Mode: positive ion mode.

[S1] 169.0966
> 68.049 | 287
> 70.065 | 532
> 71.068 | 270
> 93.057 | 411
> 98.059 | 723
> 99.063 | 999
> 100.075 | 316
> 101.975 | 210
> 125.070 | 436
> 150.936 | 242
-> Likely formula C8H12N2O2 ([M+H]+, ion C8H13N2O2+). Estimated probability 0.71. Retention 3.2 min. Collision energy 35.
Peak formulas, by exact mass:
68.049: C4H6N+ loss of C4H7NO2
70.065: C4H8N+ loss of C4H5NO2
93.057: C6H7N+•
98.059: C5H8NO+ loss of C3H5NO
100.075: C5H10NO+ loss of C3H3NO
125.070: C6H9N2O+ loss of C2H4O

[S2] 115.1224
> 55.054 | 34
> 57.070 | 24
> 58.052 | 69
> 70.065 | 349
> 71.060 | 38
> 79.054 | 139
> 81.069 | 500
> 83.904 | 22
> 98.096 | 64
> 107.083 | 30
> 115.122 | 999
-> Likely formula C6H14N2 ([M+H]+, ion C6H15N2+). Retention 3.3 min. Collision energy 35.

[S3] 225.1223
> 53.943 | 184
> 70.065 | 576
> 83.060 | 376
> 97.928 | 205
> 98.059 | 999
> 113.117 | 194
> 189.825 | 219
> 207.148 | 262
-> No confident match or formula. Retention 3.3 min. Collision energy 35.

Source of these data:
Sample origin: Homo sapiens
Mass spectrometer: Obitrap ID-X Tribrid
Clinical group: deceased body donor
Time: 2-10 days (fresh, pre-placement)
Material: tibial bone
Method: HILIC, positive ESI, metabolomics
Decomposition stage: Fresh
Title: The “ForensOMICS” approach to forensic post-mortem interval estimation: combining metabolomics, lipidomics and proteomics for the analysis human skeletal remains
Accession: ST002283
